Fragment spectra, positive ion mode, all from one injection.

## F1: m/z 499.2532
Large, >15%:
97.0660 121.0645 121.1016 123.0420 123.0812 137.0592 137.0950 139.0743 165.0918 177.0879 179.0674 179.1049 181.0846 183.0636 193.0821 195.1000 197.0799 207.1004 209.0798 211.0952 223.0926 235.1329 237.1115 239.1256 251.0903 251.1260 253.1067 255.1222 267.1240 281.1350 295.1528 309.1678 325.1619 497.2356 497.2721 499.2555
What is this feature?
Low-mass fragments fit 121.1016 C9H13+. RT 616 s.

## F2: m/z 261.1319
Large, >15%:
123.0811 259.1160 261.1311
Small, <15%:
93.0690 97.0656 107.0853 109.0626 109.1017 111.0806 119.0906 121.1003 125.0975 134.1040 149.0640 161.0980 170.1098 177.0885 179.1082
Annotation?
Formula candidates: C16H21OS+ (score 0.20, explains 75%). Low-mass fragments fit 109.1017 C8H13+. RT 616 s.

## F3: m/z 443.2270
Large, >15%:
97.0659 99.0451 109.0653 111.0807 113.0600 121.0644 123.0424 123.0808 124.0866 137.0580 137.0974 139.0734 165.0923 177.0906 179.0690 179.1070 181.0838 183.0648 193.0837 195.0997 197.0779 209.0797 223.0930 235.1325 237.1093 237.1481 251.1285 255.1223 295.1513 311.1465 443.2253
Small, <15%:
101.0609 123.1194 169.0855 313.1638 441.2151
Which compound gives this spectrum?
Tentative composition C20H36NaO9+. This scan alone may not settle the call. Estimated probability 0.71. RT 621 s.
Peak assignments: 97.0659 C6H9O+; 99.0451 C5H7O2+; 101.0609 C5H9O2+; 109.0653 C7H9O+; 111.0807 C7H11O+; 113.0600 C6H9O2+; 121.0644 C8H9O+; 123.0424 C5H8NaO2+; 123.0808 C8H11O+; 137.0580 C6H10NaO2+; 137.0974 C9H13O+; 139.0734 C6H12NaO2+; 165.0923 C10H13O2+; 169.0855 C9H13O3+; 179.1070 C11H15O2+; 181.0838 C8H14NaO3+; 193.0837 C9H14NaO3+; 197.0779 C8H14NaO4+; 223.0930 C10H16NaO4+; 237.1093 C11H18NaO4+; 295.1513 C14H24NaO5+ (C6H12O4 lost); 311.1465 C14H24NaO6+ (C6H12O3 lost); 443.2253 C20H36NaO9+ (precursor)

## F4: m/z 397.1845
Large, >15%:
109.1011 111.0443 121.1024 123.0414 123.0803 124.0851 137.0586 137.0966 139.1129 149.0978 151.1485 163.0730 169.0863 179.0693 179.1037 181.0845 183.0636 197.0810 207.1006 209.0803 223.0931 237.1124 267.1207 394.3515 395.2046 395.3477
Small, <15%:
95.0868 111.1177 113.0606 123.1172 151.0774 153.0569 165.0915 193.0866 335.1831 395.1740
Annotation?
C18H30NaO8+; most likely C18H30O8 as [M+Na]+. No structure assigned. This scan alone may not settle the call. Estimated probability 0.76. RT 621 s.
Peak assignments: 95.0868 C7H11+; 109.1011 C8H13+; 111.0443 C6H7O2+; 111.1177 C8H15+; 113.0606 C6H9O2+; 121.1024 C9H13+; 123.0414 C5H8NaO2+; 123.0803 C8H11O+; 123.1172 C9H15+; 137.0966 C9H13O+; 139.1129 C9H15O+; 149.0978 C10H13O+; 151.1485 C11H19+; 163.0730 C8H12NaO2+; 165.0915 C10H13O2+; 169.0863 C9H13O3+; 179.1037 C9H16NaO2+; 193.0866 C11H13O3+; 197.0810 C10H13O4+; 223.0931 C10H16NaO4+ (C8H14O4 lost); 335.1831 C17H28NaO5+ (CH2O3 lost)

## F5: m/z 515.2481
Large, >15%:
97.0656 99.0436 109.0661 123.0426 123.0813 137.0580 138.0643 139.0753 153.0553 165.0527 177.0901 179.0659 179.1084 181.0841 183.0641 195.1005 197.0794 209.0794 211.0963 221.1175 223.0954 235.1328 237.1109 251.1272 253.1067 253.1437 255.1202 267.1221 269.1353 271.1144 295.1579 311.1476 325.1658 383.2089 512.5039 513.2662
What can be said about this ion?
Formula candidates: C25H39O11+ (score 0.32, explains 90%). Precursor loses C5H8O4 to 383.2089. RT 623 s.

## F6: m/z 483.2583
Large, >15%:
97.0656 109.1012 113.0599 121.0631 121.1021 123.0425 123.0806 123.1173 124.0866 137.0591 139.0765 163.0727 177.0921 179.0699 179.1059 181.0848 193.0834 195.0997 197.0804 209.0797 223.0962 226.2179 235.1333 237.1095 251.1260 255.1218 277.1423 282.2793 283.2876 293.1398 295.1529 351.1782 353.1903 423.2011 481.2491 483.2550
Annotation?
Low-mass fragments fit 123.1173 C9H15+, 121.1021 C9H13+. RT 624 s.

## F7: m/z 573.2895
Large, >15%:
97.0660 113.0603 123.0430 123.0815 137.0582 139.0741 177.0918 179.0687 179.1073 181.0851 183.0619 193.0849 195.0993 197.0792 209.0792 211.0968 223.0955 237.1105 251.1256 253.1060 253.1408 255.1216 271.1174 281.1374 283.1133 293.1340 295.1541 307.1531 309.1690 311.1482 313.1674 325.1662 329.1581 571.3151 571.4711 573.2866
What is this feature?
Formula candidates: C26H46NaO12+ (score 0.08, explains 91%). RT 625 s.

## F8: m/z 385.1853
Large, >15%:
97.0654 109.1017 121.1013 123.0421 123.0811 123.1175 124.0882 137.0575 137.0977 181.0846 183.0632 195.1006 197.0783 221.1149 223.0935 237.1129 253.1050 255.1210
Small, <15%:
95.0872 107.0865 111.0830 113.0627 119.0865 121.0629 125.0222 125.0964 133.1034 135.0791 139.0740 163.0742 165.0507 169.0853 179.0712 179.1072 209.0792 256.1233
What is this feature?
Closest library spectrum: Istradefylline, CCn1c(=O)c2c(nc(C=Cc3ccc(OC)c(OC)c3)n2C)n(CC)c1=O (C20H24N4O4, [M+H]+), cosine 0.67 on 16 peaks; too weak to name it. Formula candidates: C20H25N4O4+ (score 0.18, explains 100%). Low-mass fragments fit 137.0977 C9H13O+, 123.1175 C9H15+, 109.1017 C8H13+, 107.0865 C8H11+, 95.0872 C7H11+. RT 628 s.

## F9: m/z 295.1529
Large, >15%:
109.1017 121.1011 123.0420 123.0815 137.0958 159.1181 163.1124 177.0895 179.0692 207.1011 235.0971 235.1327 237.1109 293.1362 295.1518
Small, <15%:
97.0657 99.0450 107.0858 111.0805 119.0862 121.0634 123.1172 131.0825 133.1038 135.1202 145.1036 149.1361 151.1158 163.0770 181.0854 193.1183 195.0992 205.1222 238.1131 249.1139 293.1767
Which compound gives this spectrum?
Tentative composition C14H24NaO5+. This scan alone may not settle the call. Estimated probability 0.62. RT 630 s.
Peak assignments: 97.0657 C6H9O+ (C8H15NaO4 lost); 99.0450 C5H7O2+ (C9H17NaO3 lost); 107.0858 C8H11+ (C6H13NaO5 lost); 109.1017 C8H13+ (C6H11NaO5 lost); 111.0805 C7H11O+ (C7H13NaO4 lost); 119.0862 C9H11+ (C5H13NaO5 lost); 121.1011 C9H13+ (C5H11NaO5 lost); 123.0420 C5H8NaO2+ (C9H16O3 lost); 123.0815 C8H11O+ (C6H13NaO4 lost); 123.1172 C9H15+ (C5H9NaO5 lost); 137.0958 C9H13O+ (C5H11NaO4 lost); 159.1181 C12H15+ (C2H9NaO5 lost); 163.1124 C11H15O+ (C3H9NaO4 lost); 179.0692 C8H12NaO3+ (C6H12O2 lost); 193.1183 C10H18NaO2+ (C4H6O3 lost); 195.0992 C9H16NaO3+ (C5H8O2 lost); 295.1518 C14H24NaO5+ (precursor)

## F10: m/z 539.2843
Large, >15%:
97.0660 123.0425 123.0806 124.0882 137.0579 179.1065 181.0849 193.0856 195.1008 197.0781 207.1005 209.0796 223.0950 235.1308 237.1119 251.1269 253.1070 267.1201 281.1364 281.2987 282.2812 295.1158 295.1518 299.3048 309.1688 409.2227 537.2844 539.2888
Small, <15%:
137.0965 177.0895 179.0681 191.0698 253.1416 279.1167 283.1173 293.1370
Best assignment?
Unassigned. RT 631 s.

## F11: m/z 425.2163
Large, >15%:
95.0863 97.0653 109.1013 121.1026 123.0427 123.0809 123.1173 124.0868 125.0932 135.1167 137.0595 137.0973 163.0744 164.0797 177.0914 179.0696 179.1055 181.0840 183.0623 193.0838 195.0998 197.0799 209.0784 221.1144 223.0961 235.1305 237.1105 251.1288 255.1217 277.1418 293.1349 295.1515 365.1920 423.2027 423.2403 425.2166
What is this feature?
C20H34NaO8+; most likely C20H34O8 as [M+Na]+. No structure assigned. This scan alone may not settle the call. Estimated probability 0.74. RT 632 s.
Peak assignments: 95.0863 C7H11+; 97.0653 C6H9O+; 109.1013 C8H13+; 121.1026 C9H13+; 123.0809 C8H11O+; 123.1173 C9H15+; 125.0932 C6H14NaO+; 135.1167 C10H15+; 137.0595 C8H9O2+; 137.0973 C9H13O+; 177.0914 C11H13O2+; 181.0840 C8H14NaO3+; 183.0623 C7H12NaO4+; 193.0838 C9H14NaO3+; 209.0784 C9H14NaO4+; 221.1144 C11H18NaO3+; 251.1288 C14H19O4+ (C6H15NaO4 lost); 277.1418 C14H22NaO4+ (C6H12O4 lost); 293.1349 C14H22NaO5+ (C6H12O3 lost); 365.1920 C18H30NaO6+ (C2H4O2 lost); 425.2166 C20H34NaO8+ (precursor)

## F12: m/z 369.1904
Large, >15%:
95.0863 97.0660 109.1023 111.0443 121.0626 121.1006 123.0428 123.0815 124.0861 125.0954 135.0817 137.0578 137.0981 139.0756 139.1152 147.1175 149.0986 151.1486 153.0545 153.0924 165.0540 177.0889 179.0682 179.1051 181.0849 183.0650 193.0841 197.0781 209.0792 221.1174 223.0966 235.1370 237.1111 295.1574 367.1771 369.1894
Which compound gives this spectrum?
Tentative composition C17H30NaO7+. This scan alone may not settle the call. Estimated probability 0.68. RT 640 s.
Peak assignments: 95.0863 C7H11+; 97.0660 C6H9O+; 109.1023 C8H13+; 111.0443 C6H7O2+; 121.0626 C6H10NaO+; 121.1006 C9H13+; 123.0815 C8H11O+; 135.0817 C9H11O+; 137.0578 C6H10NaO2+; 139.0756 C8H11O2+; 147.1175 C11H15+; 151.1486 C11H19+; 153.0545 C8H9O3+; 153.0924 C9H13O2+; 177.0889 C9H14NaO2+ (C8H16O5 lost); 179.0682 C8H12NaO3+ (C9H18O4 lost); 183.0650 C9H11O4+ (C8H19NaO3 lost); 197.0781 C8H14NaO4+ (C9H16O3 lost); 209.0792 C9H14NaO4+ (C8H16O3 lost); 221.1174 C11H18NaO3+ (C6H12O4 lost); 223.0966 C10H16NaO4+ (C7H14O3 lost); 237.1111 C11H18NaO4+ (C6H12O3 lost); 295.1574 C16H23O5+ (CH7NaO2 lost); 369.1894 C17H30NaO7+ (precursor)

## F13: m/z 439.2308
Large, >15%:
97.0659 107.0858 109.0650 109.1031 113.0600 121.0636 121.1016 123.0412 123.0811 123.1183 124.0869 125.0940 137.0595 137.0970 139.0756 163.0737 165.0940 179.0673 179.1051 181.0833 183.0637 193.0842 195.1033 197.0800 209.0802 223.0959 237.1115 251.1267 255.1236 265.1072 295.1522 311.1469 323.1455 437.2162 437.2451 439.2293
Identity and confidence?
Formula candidates: C21H36NaO8+ (score 0.13, explains 91%). Low-mass fragments fit 123.1183 C9H15+, 121.1016 C9H13+. RT 643 s.

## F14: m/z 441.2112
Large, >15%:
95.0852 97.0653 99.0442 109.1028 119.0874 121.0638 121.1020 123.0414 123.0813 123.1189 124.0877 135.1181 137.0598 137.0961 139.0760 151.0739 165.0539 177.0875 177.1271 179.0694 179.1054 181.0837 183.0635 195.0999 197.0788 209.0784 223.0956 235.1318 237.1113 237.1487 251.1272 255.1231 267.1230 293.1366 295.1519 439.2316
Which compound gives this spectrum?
Precursor loses C6H10O4 to 295.1519. Low-mass fragments fit 135.1181 C10H15+, 121.1020 C9H13+, 109.1028 C8H13+. RT 645 s.

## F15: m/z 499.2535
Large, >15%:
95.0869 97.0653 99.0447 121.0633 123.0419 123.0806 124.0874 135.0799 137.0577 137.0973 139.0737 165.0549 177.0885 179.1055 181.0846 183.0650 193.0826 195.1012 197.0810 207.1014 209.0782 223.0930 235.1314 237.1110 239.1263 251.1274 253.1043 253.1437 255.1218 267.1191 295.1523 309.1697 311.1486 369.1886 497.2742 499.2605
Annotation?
Tentative composition C23H40NaO10+. Estimated probability 0.56. RT 647 s.
Peak assignments: 95.0869 C7H11+; 97.0653 C6H9O+; 99.0447 C5H7O2+; 123.0419 C5H8NaO2+; 123.0806 C8H11O+; 137.0577 C6H10NaO2+; 137.0973 C9H13O+; 139.0737 C6H12NaO2+; 165.0549 C9H9O3+; 177.0885 C9H14NaO2+; 183.0650 C9H11O4+; 193.0826 C9H14NaO3+; 197.0810 C10H13O4+; 209.0782 C9H14NaO4+; 223.0930 C10H16NaO4+; 253.1043 C11H18NaO5+

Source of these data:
Source: Homo sapiens
Mass spectrometer: maXis
Material: feces (swab extract)
Method: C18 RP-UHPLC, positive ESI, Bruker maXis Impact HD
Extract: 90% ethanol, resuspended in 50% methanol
Dataset: feeding study
Accession: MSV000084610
